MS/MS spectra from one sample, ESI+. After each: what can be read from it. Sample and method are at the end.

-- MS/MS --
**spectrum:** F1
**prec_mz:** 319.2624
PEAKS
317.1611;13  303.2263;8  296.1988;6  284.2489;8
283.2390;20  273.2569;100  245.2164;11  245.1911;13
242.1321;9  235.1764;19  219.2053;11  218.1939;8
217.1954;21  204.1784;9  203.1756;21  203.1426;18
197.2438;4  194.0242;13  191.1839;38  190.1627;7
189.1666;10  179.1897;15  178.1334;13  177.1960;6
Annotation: The ion is C21H35O2+. tR 8.5 min.

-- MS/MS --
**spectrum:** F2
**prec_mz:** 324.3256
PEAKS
324.3224;13[C21H42NO+ precursor]  243.2519;15  242.2482;100[C15H32NO+ (loss of C6H10)]  199.9651;7
Annotation: Ion C21H42NO+, likely [M+H]+ of C21H41NO; structure open. This scan alone may not settle the call. Confidence 0.83. tR 8.8 min.

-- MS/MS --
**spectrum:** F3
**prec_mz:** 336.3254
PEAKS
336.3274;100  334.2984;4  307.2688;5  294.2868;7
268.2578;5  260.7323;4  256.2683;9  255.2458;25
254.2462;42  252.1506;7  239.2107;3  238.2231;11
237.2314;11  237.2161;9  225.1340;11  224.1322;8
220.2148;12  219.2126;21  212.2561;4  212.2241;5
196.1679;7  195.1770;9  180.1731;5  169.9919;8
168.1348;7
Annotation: The ion is C22H42NO+. This scan alone may not settle the call. tR 8.6 min.

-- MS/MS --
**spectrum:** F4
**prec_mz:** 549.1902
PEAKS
546.4792;12  502.3087;6  461.2180;5[C26H37O3S2+ (loss of CN2OS)]  457.0221;5
451.2478;5  443.2514;6  399.2781;8  398.0563;5[C17H20NO4S3+]
397.0472;9  396.2450;6  396.0564;20  395.0550;100[C17H19N2O3S3+]
385.0785;7  380.0385;5  379.0364;5  378.0435;29
377.0434;21[C17H17N2O2S3+]  334.2054;7  333.2091;6  319.2054;6[C15H31N2O3S+]
257.9998;4  246.1140;5  228.0990;9  228.0684;99[C10H14NO3S+]
224.0161;6  215.0564;4[C10H15OS2+]  203.0795;6  198.0598;12
194.0083;5[C9H8NS2+]  188.1482;7  186.0654;5  184.0426;37[C8H10NO2S+]
179.9917;6  177.0922;7  168.9940;6  167.9918;29
Annotation: Tentative composition C27H37N2O4S3+. Confidence 0.58. tR 8.4 min.

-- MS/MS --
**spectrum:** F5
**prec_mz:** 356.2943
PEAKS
356.2953;17[C24H38NO+ precursor]  331.2227;6  296.9989;4  273.0527;10
269.1445;7  245.1845;4  242.2006;36  241.1950;100[C18H25+]
240.0759;6  227.1742;5  214.1605;4  213.1654;4
209.1262;5  206.1882;5
Annotation: The ion is C24H38NO+. This scan alone may not settle the call. Confidence 0.93. tR 8.5 min.

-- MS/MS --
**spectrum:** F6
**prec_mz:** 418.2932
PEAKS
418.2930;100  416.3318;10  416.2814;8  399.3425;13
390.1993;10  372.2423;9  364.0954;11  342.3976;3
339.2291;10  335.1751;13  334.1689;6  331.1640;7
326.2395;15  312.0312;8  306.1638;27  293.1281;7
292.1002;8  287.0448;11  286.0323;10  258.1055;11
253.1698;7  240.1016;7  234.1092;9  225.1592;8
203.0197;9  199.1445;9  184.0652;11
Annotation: Tentative composition C25H40NO4+. This scan alone may not settle the call. Much of the strong signal is not assigned to this ion. tR 8.4 min.

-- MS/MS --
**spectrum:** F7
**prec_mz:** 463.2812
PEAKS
463.2814;100[C28H40NaO4+ precursor]  429.2833;2  406.3050;2  405.3277;2
380.1423;2  373.2371;3[C23H33O4+ (loss of C5H7Na)]  357.2250;3  356.2286;8
355.2231;53[C21H32NaO3+]  349.1973;2  329.2959;2  299.0596;2
297.0571;2  253.1601;2  245.0204;2  227.1268;3[C12H19O4+]
Annotation: Tentative composition C28H40NaO4+. This scan alone may not settle the call. Confidence 0.70. tR 8.3 min.
Possible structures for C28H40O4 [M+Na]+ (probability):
Jiangxienone, CC(C)C(C)C=CC(C)C1CCC2C(=CC(=O)OC3(C)CCC=CC3=O)C(=O)CCC21C 0.22
something else 0.78

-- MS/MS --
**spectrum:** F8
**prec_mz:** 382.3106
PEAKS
382.3105;100[C26H40NO+ precursor]  302.2419;2  301.2345;6  300.2319;36[C20H30NO+ (loss of C6H10)]
285.2188;2  265.1961;2[C20H25+]  255.2105;1  243.1775;2
241.1611;1  224.1179;1  223.1458;1  213.1652;2
196.1544;1  187.1469;4  185.1347;2  182.1511;1
173.1530;2  173.1324;1[C13H17+]
Annotation: Tentative composition C26H40NO+. This scan alone may not settle the call. Confidence 0.72. tR 8.3 min.
Possible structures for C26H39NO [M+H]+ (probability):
C=C1CC23CCC4C(C)(C(=O)NC5CCCCC5)CCCC4(C)C2=CCC1C3 0.12
something else 0.88

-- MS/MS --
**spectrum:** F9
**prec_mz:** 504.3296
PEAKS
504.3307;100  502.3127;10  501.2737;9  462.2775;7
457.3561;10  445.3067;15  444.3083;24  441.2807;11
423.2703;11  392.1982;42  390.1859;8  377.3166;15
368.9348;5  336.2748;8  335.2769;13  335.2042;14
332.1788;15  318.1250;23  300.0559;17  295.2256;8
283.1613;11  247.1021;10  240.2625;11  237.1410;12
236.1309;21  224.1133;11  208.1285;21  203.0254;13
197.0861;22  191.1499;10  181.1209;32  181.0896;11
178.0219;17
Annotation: The ion is C27H47NNaO6+. This scan alone may not settle the call. tR 8.3 min.

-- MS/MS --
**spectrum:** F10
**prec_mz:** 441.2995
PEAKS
381.3097;3  316.2311;19  315.2316;100[C21H31O2+]  314.8741;3
271.1220;3  259.1646;4  246.1600;12[C16H22O2+•]  245.1533;24[C16H21O2+]
243.1447;3  233.1476;3  231.1386;3  227.1441;15
219.2090;8  219.1413;6  217.1229;5[C14H17O2+]  203.1444;5
203.1041;4  201.1657;10  199.1494;18  193.0380;3
192.1143;6  191.1063;27[C12H15O2+]  190.0964;4  189.1272;3
189.0924;8  185.1303;9  171.1228;3
Annotation: Ion C28H41O4+, likely [M+H]+ of C28H40O4; structure open. This scan alone may not settle the call. Confidence 0.76. tR 8.5 min.
Possible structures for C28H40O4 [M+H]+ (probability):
Jiangxienone, CC(C)C(C)C=CC(C)C1CCC2C(=CC(=O)OC3(C)CCC=CC3=O)C(=O)CCC21C 0.30
something else 0.70

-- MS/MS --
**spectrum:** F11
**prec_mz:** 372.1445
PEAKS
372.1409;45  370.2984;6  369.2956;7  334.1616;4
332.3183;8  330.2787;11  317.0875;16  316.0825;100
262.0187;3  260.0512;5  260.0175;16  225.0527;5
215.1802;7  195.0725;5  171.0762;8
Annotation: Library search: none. Candidate ion formulas, none certain: C20H22NO6+ (score 0.21, explains 31%). Losses from the precursor: C4H8 to 316.0825. tR 8.3 min.

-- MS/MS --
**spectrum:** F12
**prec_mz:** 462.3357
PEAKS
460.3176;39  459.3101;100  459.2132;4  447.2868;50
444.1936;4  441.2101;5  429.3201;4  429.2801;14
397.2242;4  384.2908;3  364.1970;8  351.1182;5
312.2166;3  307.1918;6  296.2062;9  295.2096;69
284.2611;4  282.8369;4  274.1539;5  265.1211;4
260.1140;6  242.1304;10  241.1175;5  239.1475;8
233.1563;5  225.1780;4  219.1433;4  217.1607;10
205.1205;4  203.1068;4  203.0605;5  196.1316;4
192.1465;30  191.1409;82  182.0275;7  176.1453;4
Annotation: Tentative composition C31H44NO2+. This scan alone may not settle the call. Much of the strong signal is not assigned to this ion. tR 8.2 min.

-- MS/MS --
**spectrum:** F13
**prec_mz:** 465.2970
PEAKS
465.2950;100[C28H42NaO4+ precursor]  375.2481;2  368.3584;2  365.3153;1
358.2398;8  357.2381;47[C21H34NaO3+]  352.2086;2  299.9788;1
285.2171;2  251.1457;2  250.1450;2  232.1318;2
208.1328;2  194.0832;2  191.1191;2  190.1282;4
181.1170;2
Annotation: Tentative composition C28H42NaO4+. Another ion of the same compound would help confirm this. Confidence 0.81. tR 8.7 min.

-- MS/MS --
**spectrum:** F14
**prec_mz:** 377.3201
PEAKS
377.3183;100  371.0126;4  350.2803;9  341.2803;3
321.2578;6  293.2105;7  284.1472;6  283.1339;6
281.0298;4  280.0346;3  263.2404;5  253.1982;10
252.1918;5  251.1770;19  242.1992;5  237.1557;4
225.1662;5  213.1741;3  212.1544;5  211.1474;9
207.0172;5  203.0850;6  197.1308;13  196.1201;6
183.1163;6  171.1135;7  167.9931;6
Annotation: Tentative composition C28H41+. This scan alone may not settle the call. tR 8.8 min.

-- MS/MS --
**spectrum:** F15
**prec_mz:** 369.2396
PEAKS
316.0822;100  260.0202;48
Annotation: Tentative composition C22H34NaO3+. Another ion of the same compound would help confirm this. Much of the strong signal is not assigned to this ion. tR 8.6 min.

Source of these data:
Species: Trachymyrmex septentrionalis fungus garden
Instrument: maXis
Method: C18 reversed phase, ESI, maXis Q-TOF
Material: fungus garden
Extract: dichloromethane/methanol
Dataset: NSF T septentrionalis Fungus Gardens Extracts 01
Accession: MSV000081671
